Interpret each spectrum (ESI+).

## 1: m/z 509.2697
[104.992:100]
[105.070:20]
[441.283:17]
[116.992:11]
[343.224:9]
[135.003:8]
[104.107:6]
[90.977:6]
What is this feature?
Small ions: 105.070 C8H9+, 104.107 C5H14NO+. Eluted at 7.0 min.

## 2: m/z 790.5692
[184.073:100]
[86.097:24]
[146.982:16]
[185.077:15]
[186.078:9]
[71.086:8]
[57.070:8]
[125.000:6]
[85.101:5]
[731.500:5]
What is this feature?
Tentative composition C44H82NNaO7P+. Estimated probability 0.56. Eluted at 7.0 min.
Peak assignments: 731.500: C41H73NaO7P+ loss of C3H9N; 146.982: C2H5NaO4P+; 86.097: C5H12N+; 85.101: C6H13+; 71.086: C5H11+; 57.070: C4H9+

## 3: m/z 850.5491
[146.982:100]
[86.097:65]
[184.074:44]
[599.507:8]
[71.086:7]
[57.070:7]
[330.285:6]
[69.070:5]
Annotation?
Small ions: 86.097 C5H12N+, 71.086 C5H11+, 69.070 C5H9+, 57.070 C4H9+. Eluted at 7.0 min.

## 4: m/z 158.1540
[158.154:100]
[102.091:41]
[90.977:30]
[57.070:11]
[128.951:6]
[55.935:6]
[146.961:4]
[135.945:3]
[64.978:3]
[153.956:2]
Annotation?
Likely formula C9H19NO ([M+H]+, ion C9H20NO+). Estimated probability 0.86. Eluted at 7.0 min.
Chance of each structure for C9H19NO [M+H]+: 3-methyl-N-(2-methylpropyl)butanamide, CC(C)CNC(=O)CC(C)C 0.06; N-(2-methylpropyl)pentanamide, CCCCC(=O)NCC(C)C 0.06; N,N-dibutylformamide, CCCCN(C=O)CCCC 0.05; none of these 0.83
Peak assignments: 158.154: C9H20NO+ (precursor); 102.091: C5H12NO+ loss of C4H8; 57.070: C4H9+

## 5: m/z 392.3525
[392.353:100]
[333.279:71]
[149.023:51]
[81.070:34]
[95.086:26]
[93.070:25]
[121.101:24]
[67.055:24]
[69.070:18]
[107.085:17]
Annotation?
Likely the lipid FA 20:3 ester of choline (C25H46NO2, [M]+). Estimated probability 0.73. Eluted at 7.0 min.
Peak assignments: 392.353: C25H46NO2+ (precursor); 333.279: C22H37O2+ loss of C3H9N; 121.101: C9H13+; 107.085: C8H11+; 95.086: C7H11+; 93.070: C7H9+; 81.070: C6H9+; 69.070: C5H9+; 67.055: C5H7+

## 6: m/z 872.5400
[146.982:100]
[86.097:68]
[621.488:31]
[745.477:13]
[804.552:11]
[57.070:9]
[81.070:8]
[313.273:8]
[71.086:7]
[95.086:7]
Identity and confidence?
Small ions: 95.086 C7H11+, 86.097 C5H12N+, 81.070 C6H9+, 71.086 C5H11+, 57.070 C4H9+. Eluted at 7.0 min.

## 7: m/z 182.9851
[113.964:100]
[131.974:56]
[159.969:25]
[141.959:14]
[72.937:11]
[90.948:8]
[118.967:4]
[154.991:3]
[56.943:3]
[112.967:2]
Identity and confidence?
Likely inorganic or metal-containing ion. Estimated probability 0.80. Eluted at 7.0 min.

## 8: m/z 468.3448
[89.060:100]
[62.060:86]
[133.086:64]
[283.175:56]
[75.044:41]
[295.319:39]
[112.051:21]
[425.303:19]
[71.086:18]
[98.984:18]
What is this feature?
Tentatively the lipid LPE O-18:0 (C23H50NO6P, [M+H]+). Estimated probability 0.58. Eluted at 7.0 min.
Peak assignments: 425.303: C21H46O6P+ loss of C2H5N; 98.984: H4O4P+; 75.044: C3H7O2+; 71.086: C5H11+; 62.060: C2H8NO+

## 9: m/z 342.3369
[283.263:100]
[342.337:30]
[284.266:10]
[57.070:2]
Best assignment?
[M]+ of C21H44NO2; a weak lead is hexadecanoylcholine, CCCCCCCCCCCCCCCC(=O)OCC[N+](C)(C)C or something close to it. Likely class: Organonitrogen compounds. Estimated probability 0.53. Eluted at 7.0 min.
Chance of each structure for C21H44NO2 [M]+: hexadecanoylcholine, CCCCCCCCCCCCCCCC(=O)OCC[N+](C)(C)C 0.53; none of these 0.47
Peak assignments: 342.337: C21H44NO2+ (precursor); 283.263: C18H35O2+ loss of C3H9N

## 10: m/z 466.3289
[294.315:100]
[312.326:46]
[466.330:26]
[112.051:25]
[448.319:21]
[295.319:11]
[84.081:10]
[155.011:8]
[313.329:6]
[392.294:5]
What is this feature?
Likely the lipid LPE O-18:1 (C23H48NO6P, [M+H]+). Estimated probability 0.79. Eluted at 7.0 min.
Peak assignments: 466.330: C23H49NO6P+ (precursor); 448.319: C23H47NO5P+ loss of H2O; 392.294: C20H43NO4P+ loss of C3H6O2; 312.326: C20H42NO+; 294.315: C20H40N+; 155.011: C3H8O5P+; 84.081: C5H10N+

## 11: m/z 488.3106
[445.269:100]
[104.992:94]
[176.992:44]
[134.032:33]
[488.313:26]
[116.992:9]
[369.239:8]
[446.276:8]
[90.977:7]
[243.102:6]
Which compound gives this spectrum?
Tentatively the lipid LPE O-18:1 (C23H48NO6P, [M+Na]+). Estimated probability 0.62. Eluted at 7.1 min.
Peak assignments: 488.313: C23H48NNaO6P+ (precursor); 445.269: C21H43NaO6P+ loss of C2H5N; 176.992: C3H7NaO5P+

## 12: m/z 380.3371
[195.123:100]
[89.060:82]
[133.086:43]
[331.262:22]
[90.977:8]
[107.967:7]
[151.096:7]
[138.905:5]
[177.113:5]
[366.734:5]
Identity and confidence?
[M+NH4]+ of C20H42O5; a weak lead is 3,6,9,12-Tetraoxatetracosan-1-ol, CCCCCCCCCCCCOCCOCCOCCOCCO or something close to it. Likely class: Organooxygen compounds. Estimated probability 0.67. Eluted at 7.1 min.
Chance of each structure for C20H42O5 [M+NH4]+: 3,6,9,12-Tetraoxatetracosan-1-ol, CCCCCCCCCCCCOCCOCCOCCOCCO 0.67; 2-[2-[2-(2-dodecan-2-yloxyethoxy)ethoxy]ethoxy]ethanol, CCCCCCCCCCC(C)OCCOCCOCCOCCO 0.09; 2-[2-[2-(2-dodecan-3-yloxyethoxy)ethoxy]ethoxy]ethanol, CCCCCCCCCC(CC)OCCOCCOCCOCCO 0.06; none of these 0.18
Peak assignments: 195.123: C8H19O5+; 151.096: C6H15O4+

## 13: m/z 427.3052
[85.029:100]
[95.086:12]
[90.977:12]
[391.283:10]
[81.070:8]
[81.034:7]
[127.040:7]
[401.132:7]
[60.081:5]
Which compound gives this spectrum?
Tentative composition C24H43O6+. Estimated probability 0.62. Eluted at 7.1 min.
Peak assignments: 391.283: C24H39O4+ loss of 2 H2O; 127.040: C6H7O3+; 95.086: C7H11+; 85.029: C4H5O2+; 81.070: C6H9+; 81.034: C5H5O+

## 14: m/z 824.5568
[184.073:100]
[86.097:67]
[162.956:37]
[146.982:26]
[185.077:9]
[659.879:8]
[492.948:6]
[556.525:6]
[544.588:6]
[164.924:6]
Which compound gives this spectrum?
Small ions: 86.097 C5H12N+. Eluted at 7.1 min.

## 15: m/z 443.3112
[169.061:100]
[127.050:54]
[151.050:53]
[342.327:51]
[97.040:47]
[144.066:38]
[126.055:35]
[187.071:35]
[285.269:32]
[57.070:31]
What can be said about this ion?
Tentative composition C23H43N2O6+. Estimated probability 0.51. Eluted at 7.1 min.
Peak assignments: 187.071: C7H11N2O4+; 169.061: C7H9N2O3+; 151.050: C7H7N2O2+; 144.066: C6H10NO3+; 127.050: C5H7N2O2+; 126.055: C6H8NO2+; 97.040: C4H5N2O+; 57.070: C4H9+

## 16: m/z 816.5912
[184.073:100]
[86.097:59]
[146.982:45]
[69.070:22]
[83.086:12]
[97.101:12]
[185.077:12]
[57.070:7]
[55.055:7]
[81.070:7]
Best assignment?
Tentative composition C46H84NNaO7P+. Likely class: Glycerophospholipids. Estimated probability 0.57. Eluted at 7.1 min.
Peak assignments: 146.982: C2H5NaO4P+; 97.101: C7H13+; 86.097: C5H12N+; 83.086: C6H11+; 81.070: C6H9+; 69.070: C5H9+; 57.070: C4H9+; 55.055: C4H7+

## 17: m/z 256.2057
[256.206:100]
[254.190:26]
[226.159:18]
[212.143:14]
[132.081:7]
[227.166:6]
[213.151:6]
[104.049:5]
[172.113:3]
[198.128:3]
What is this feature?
Tentative composition C18H26N+. Estimated probability 0.89. Eluted at 7.1 min.
Peak assignments: 256.206: C18H26N+ (precursor); 227.166: C16H21N+•; 226.159: C16H20N+ loss of C2H6; 213.151: C15H19N+•; 212.143: C15H18N+ loss of C3H8; 198.128: C14H16N+ loss of C4H10; 172.113: C12H14N+ loss of C6H12; 132.081: C9H10N+; 104.049: C7H6N+

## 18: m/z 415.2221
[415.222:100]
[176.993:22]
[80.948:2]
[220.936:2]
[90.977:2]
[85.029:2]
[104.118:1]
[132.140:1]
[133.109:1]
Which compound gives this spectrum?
[M+Na]+ of C19H37O6P; a weak lead is CPA(16:0/0:0), CCCCCCCCCCCCCCCC(=O)OCC1COP(=O)(O)O1 or something close to it. Estimated probability 0.69. Eluted at 7.1 min.
Chance of each structure for C19H37O6P [M+Na]+: CPA(16:0/0:0), CCCCCCCCCCCCCCCC(=O)OCC1COP(=O)(O)O1 0.69; none of these 0.31
Peak assignments: 415.222: C19H37NaO6P+ (precursor); 176.993: C3H7NaO5P+; 85.029: C4H5O2+

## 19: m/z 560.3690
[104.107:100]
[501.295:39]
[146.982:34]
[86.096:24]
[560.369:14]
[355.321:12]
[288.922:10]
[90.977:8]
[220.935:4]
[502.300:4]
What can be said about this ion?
Likely the lipid LPC 19:0 (C27H56NO7P, [M+Na]+). Estimated probability 0.89. Eluted at 7.1 min.
Peak assignments: 560.369: C27H56NNaO7P+ (precursor); 501.295: C24H47NaO7P+ loss of C3H9N; 355.321: C22H43O3+; 146.982: C2H5NaO4P+; 104.107: C5H14NO+; 86.096: C5H12N+

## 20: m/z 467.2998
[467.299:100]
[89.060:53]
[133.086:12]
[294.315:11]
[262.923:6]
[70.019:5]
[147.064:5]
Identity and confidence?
Tentative composition C26H43O7+. Estimated probability 0.72. Eluted at 7.1 min.
Chance of each structure for C26H42O7 [M+H]+: C=CC(=O)OC(CCCCCCCCC)(COCCOCCOCCO)Oc1ccccc1 0.21; CCCCCCCCCCc1ccc(OCC2COCCOCCOCCO2)c(C(=O)O)c1 0.10; CCCCCCCCCC=C(OCCOCCOCCOCCO)C(=O)Oc1ccccc1 0.05; CCCCCCCCCCOCCOCCOCCOCCOC(=O)C(=O)c1ccccc1 0.04; CCCCCCCCCCCCOCCOCCOCCOC(=O)c1ccccc1C(=O)O 0.04; none of these 0.56

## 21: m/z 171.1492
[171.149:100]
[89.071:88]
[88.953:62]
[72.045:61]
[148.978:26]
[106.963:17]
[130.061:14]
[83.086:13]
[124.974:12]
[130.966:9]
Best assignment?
Likely formula C9H18N2O ([M+H]+, ion C9H19N2O+). Estimated probability 0.87. Eluted at 7.1 min.
Chance of each structure for C9H18N2O [M+H]+: 3-Cyclohexyl-1,1-dimethylurea, CN(C)C(=O)NC1CCCCC1 0.31; 1-Cyclohexyl-3-ethylurea, CCNC(=O)NC1CCCCC1 0.04; none of these 0.65
Peak assignments: 171.149: C9H19N2O+ (precursor); 89.071: C3H9N2O+ loss of C6H10; 83.086: C6H11+ loss of C3H8N2O; 72.045: C3H6NO+ loss of C6H13N

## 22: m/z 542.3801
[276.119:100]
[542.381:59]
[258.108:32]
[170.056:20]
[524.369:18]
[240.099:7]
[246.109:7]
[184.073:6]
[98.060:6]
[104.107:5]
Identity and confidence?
Likely formula C28H51N3O7 ([M+H]+, ion C28H52N3O7+). Likely class: Carboxylic acids and derivatives. Estimated probability 0.81. Eluted at 7.1 min.
Peak assignments: 542.381: C28H52N3O7+ (precursor); 524.369: C28H50N3O6+ loss of H2O; 276.119: C10H18N3O6+; 258.108: C10H16N3O5+; 246.109: C9H16N3O5+; 240.099: C10H14N3O4+; 170.056: C6H8N3O3+; 104.107: C5H14NO+; 98.060: C5H8NO+

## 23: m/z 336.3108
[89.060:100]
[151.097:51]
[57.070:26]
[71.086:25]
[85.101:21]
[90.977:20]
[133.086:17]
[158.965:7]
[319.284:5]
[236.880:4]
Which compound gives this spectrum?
Likely Triethylene Glycol Monododecyl Ether, CCCCCCCCCCCCOCCOCCOCCO or a close isomer (C18H38O4, [M+NH4]+). Likely class: Organooxygen compounds. Estimated probability 0.77. Eluted at 7.2 min.
Chance of each structure for C18H38O4 [M+NH4]+: Triethylene Glycol Monododecyl Ether, CCCCCCCCCCCCOCCOCCOCCO 0.77; 2-[2-[2-(10-methylundecoxy)ethoxy]ethoxy]ethanol, CC(C)CCCCCCCCCOCCOCCOCCO 0.03; none of these 0.20
Peak assignments: 319.284: C18H39O4+ loss of NH3; 151.097: C6H15O4+; 85.101: C6H13+; 71.086: C5H11+; 57.070: C4H9+

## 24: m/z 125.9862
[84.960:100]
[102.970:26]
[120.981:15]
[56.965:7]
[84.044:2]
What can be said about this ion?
Likely calcium adduct ion: CaC3H4NO2+. Estimated probability 0.65. Eluted at 7.2 min.

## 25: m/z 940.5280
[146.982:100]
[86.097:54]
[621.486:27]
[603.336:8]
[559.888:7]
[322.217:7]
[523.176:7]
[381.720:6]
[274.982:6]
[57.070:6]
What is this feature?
Small ions: 86.097 C5H12N+, 57.070 C4H9+. Eluted at 7.2 min.

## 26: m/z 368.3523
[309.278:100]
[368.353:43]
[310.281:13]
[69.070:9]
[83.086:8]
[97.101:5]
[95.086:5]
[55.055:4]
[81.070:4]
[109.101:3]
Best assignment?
Tentatively the lipid FA 18:1 ester of choline (C23H46NO2, [M]+). Estimated probability 0.65. Eluted at 7.2 min.
Peak assignments: 368.353: C23H46NO2+ (precursor); 309.278: C20H37O2+ loss of C3H9N; 97.101: C7H13+; 95.086: C7H11+; 83.086: C6H11+; 69.070: C5H9+; 55.055: C4H7+

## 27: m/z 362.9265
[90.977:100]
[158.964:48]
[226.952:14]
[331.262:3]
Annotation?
Likely salt cluster ion: C5H5O10Na6+. Estimated probability 0.94. Eluted at 7.2 min.

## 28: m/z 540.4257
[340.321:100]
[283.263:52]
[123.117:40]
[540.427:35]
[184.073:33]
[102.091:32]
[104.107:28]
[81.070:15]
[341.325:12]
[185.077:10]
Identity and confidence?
Candidate ion formulas, none certain: C31H58NO6+ (81% of fragment height). Under C31H58NO6+: main product ions: 340.321 C21H42NO2+, 283.263 C18H35O2+, 123.117 C9H15+, 81.070 C6H9+. Eluted at 7.2 min.

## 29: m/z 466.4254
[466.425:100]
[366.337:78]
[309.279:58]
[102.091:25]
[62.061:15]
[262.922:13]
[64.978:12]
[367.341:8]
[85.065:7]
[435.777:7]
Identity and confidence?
Likely formula C29H55NO3 ([M+H]+, ion C29H56NO3+). Estimated probability 0.77. Eluted at 7.2 min.
Chance of each structure for C29H55NO3 [M+H]+: CCCCCCCCC=CCCCCCCCC(=O)OCCN1C(C)(C)CC(O)CC1(C)C (in silico) 0.18; none of these 0.82
Peak assignments: 466.425: C29H56NO3+ (precursor); 366.337: C23H44NO2+; 309.279: C20H37O2+; 102.091: C5H12NO+; 85.065: C5H9O+; 62.061: C2H8NO+

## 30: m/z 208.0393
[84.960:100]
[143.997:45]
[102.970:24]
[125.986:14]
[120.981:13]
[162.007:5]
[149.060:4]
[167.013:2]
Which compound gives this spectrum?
Likely calcium adduct ion: CaC7H10N3O2+. Estimated probability 0.80. Eluted at 7.2 min.
